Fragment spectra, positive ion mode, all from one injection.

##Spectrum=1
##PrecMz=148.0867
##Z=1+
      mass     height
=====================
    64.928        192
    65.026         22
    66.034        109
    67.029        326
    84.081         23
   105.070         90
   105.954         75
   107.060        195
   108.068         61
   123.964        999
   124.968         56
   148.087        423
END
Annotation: Ion formula probably C8H10N3+. Some main peaks are unassigned, so the spectrum may be mixed. RT 11.5 min.

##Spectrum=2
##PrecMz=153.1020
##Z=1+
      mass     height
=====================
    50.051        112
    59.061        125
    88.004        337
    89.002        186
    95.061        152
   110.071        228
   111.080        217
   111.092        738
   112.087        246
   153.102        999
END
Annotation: Ion formula probably C8H13N2O+. RT 11.5 min.
Candidates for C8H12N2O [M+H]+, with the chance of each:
- 5-(1H-imidazol-5-yl)pentan-2-one, CC(=O)CCCc1cnc[nH]1: 0.07
- CC(=O)CC(C)c1cnc[nH]1 (in silico): 0.05
- none of these: 0.88
Peak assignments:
- 153.102: precursor
- 111.092: C6H11N2+ (loss of C2H2O)
- 111.080: C7H11O+ (loss of CH2N2)
- 95.061: C5H7N2+ (loss of C3H6O)
- 59.061: C2H7N2+ (loss of C6H6O)

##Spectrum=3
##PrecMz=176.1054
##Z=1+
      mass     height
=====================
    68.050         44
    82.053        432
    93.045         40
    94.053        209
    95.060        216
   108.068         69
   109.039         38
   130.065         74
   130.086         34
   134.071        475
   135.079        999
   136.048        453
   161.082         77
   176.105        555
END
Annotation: By mass alone: 161.082 C8H9N4+, 134.071 C7H8N3+, 130.065 C9H8N+. RT 11.5 min.

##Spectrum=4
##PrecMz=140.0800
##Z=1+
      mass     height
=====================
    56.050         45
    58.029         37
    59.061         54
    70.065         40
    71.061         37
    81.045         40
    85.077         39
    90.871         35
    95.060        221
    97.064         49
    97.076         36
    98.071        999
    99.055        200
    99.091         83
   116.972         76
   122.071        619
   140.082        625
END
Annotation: Likely formula C6H9N3O ([M+H]+, ion C6H10N3O+). RT 11.5 min.
Candidates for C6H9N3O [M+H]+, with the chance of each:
- 4-Amino-5-hydroxymethyl-2-methylpyrimidine, Cc1ncc(CO)c(=N)[nH]1: 0.22
- none of these: 0.78
Peak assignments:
- 140.082: precursor
- 122.071: C6H8N3+ (loss of H2O)
- 99.055: C4H7N2O+ (loss of C2H3N)
- 98.071: C4H8N3+ (loss of C2H2O)
- 95.060: C5H7N2+ (loss of CH3NO)
- 81.045: C4H5N2+ (loss of C2H5NO)
- 70.065: C4H8N+ (loss of C2H2N2O)
- 59.061: C2H7N2+ (loss of C4H3NO)
- 56.050: C3H6N+ (loss of C3H4N2O)

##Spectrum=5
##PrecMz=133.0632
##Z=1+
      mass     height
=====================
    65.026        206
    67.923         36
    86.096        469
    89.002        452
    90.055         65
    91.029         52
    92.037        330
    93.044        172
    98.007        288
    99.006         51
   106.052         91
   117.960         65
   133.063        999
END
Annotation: Mass differences fit HCN to 106.052. By mass alone: 93.044 C5H5N2+, 91.029 C5H3N2+. RT 11.7 min.

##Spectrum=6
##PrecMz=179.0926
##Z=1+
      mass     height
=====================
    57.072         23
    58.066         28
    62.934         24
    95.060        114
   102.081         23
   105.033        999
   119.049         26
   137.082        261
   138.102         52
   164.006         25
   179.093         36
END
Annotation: Ion formula probably C8H11N4O+. RT 11.7 min.
Peak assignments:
- 179.093: precursor
- 137.082: C6H9N4+ (loss of C2H2O)
- 95.060: C5H7N2+ (loss of C3H4N2O)

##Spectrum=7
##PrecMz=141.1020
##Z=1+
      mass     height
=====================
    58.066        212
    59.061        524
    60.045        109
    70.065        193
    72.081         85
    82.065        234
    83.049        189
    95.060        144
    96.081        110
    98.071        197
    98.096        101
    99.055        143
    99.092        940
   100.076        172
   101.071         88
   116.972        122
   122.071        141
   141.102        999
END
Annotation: Likely formula C7H12N2O ([M+H]+, ion C7H13N2O+). RT 11.7 min.
Peak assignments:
- 141.102: precursor
- 101.071: C4H9N2O+ (loss of C3H4)
- 100.076: C5H10NO+ (loss of C2H3N)
- 99.092: C5H11N2+ (loss of C2H2O)
- 99.055: C4H7N2O+ (loss of C3H6)
- 98.096: C6H12N+ (loss of HNCO)
- 96.081: C6H10N+ (loss of CH3NO)
- 95.060: C5H7N2+ (loss of C2H6O)
- 83.049: C5H7O+ (loss of C2H6N2)
- 82.065: C5H8N+ (loss of C2H5NO)
- 72.081: C4H10N+ (loss of C3H3NO)
- 70.065: C4H8N+ (loss of C3H5NO)
- 60.045: C2H6NO+ (loss of C5H7N)
- 59.061: C2H7N2+ (loss of C5H6O)
- 58.066: C3H8N+ (loss of C4H5NO)

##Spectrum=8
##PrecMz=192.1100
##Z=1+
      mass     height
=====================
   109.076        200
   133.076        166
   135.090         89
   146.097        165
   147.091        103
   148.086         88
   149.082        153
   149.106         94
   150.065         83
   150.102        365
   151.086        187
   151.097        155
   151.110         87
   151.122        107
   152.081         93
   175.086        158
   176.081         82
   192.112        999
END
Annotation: By mass alone: 150.102 C8H12N3+, 149.082 C7H9N4+, 109.076 C6H9N2+. RT 11.7 min.

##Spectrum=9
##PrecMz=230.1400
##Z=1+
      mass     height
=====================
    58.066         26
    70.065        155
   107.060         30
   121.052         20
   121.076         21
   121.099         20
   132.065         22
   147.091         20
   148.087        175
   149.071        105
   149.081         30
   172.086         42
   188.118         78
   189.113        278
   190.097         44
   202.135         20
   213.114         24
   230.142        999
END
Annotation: Candidate ion formulas, none certain: C12H16N5+ 0.86. If C12H16N5+: fragments: 213.114 C12H13N4+, 189.113 C10H13N4+, 188.118 C11H14N3+, 172.086 C10H10N3+, 149.081 C7H9N4+, 148.087 C8H10N3+, 147.091 C9H11N2+, 121.076 C7H9N2+, 107.060 C6H7N2+, 70.065 C4H8N+, 58.066 C3H8N+. RT 11.7 min.

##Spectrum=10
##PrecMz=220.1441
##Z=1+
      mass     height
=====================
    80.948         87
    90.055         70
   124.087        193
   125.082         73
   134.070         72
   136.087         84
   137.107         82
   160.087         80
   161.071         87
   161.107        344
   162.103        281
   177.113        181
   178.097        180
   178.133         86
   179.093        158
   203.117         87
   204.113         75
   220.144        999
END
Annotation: Likely formula C12H17N3O ([M+H]+, ion C12H18N3O+). RT 11.7 min.
Peak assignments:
- 220.144: precursor
- 204.113: C11H14N3O+ (loss of CH4)
- 203.117: C12H15N2O+ (loss of NH3)
- 178.133: C10H16N3+ (loss of C2H2O)
- 178.097: C9H12N3O+ (loss of C3H6)
- 162.103: C9H12N3+ (loss of C3H6O)
- 161.107: C10H13N2+ (loss of C2H5NO)
- 161.071: C9H9N2O+ (loss of C3H9N)
- 160.087: C9H10N3+ (loss of C3H8O)
- 137.107: C8H13N2+ (loss of C4H5NO)
- 136.087: C7H10N3+ (loss of C5H8O)
- 134.070: C7H8N3+ (loss of C5H10O)
- 124.087: C6H10N3+ (loss of C6H8O)

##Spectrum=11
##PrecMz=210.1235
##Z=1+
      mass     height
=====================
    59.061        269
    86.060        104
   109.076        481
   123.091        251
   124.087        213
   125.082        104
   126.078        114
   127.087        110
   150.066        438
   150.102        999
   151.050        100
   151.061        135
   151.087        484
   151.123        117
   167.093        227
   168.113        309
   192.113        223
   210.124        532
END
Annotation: Likely formula C10H15N3O2 ([M+H]+, ion C10H16N3O2+). RT 11.7 min.
Peak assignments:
- 210.124: precursor
- 192.113: C10H14N3O+ (loss of H2O)
- 168.113: C8H14N3O+ (loss of C2H2O)
- 151.123: C9H15N2+ (loss of CHNO2)
- 151.087: C8H11N2O+ (loss of C2H5NO)
- 151.050: C7H7N2O2+ (loss of C3H9N)
- 150.102: C8H12N3+ (loss of C2H4O2)
- 150.066: C7H8N3O+ (loss of C3H8O)
- 127.087: C6H11N2O+ (loss of C4H5NO)
- 124.087: C6H10N3+ (loss of C4H6O2)
- 123.091: C7H11N2+ (loss of C3H5NO2)
- 109.076: C6H9N2+
- 86.060: C4H8NO+
- 59.061: C2H7N2+

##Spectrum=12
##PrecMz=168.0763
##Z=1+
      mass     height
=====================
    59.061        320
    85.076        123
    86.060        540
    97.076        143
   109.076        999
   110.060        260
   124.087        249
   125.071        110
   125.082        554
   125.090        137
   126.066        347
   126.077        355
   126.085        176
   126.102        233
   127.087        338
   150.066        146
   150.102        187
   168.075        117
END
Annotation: Likely formula C7H9N3O2 ([M+H]+, ion C7H10N3O2+). RT 11.8 min.
Peak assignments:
- 168.075: precursor
- 150.066: C7H8N3O+ (loss of H2O)
- 126.066: C5H8N3O+ (loss of C2H2O)
- 125.071: C6H9N2O+ (loss of HNCO)
- 124.087: C6H10N3+ (loss of CO2)
- 110.060: C6H8NO+ (loss of CH2N2O)
- 109.076: C6H9N2+ (loss of CHNO2)
- 97.076: C5H9N2+ (loss of C2HNO2)
- 86.060: C4H8NO+ (loss of C3H2N2O)
- 85.076: C4H9N2+ (loss of C3HNO2)
- 59.061: C2H7N2+

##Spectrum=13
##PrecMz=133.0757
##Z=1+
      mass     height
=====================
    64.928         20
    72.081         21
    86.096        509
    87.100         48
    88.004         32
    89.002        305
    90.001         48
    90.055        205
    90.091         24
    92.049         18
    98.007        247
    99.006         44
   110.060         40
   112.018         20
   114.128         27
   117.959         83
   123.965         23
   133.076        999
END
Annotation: Ion formula probably C8H9N2+. Another ion of the same compound would help confirm this. RT 11.8 min.

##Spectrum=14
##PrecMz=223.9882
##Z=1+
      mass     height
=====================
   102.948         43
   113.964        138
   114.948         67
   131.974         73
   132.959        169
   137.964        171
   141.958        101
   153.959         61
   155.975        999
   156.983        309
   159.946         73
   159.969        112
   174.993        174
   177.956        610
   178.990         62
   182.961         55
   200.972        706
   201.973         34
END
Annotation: Reads as inorganic or metal-containing ion. RT 11.8 min.

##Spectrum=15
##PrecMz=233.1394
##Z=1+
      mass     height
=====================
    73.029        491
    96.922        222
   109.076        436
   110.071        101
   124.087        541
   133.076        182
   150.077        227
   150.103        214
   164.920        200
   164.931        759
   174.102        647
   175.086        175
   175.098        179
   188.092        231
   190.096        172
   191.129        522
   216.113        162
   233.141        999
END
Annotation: Ion formula probably C12H17N4O+. This scan alone may not settle the call. RT 11.8 min.
Peak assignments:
- 233.141: precursor
- 216.113: C12H14N3O+ (loss of NH3)
- 191.129: C10H15N4+ (loss of C2H2O)
- 175.098: C9H11N4+ (loss of C3H6O)
- 175.086: C10H11N2O+ (loss of C2H6N2)
- 174.102: C10H12N3+ (loss of C2H5NO)
- 150.103: C8H12N3+ (loss of C4H5NO)
- 133.076: C8H9N2+
- 124.087: C6H10N3+
- 110.071: C5H8N3+
- 109.076: C6H9N2+

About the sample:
Source: Homo sapiens
Mass spectrometer: Q Exactive
Preparation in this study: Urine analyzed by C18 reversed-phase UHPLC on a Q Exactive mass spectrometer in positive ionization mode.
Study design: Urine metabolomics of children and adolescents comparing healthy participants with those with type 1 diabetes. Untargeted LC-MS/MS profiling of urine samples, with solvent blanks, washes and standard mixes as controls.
Method: C18 RP-UHPLC positive mode, Q Exactive
Clinical group: healthy
Material: urine
Project: SEED Grants - - Urine
Accession: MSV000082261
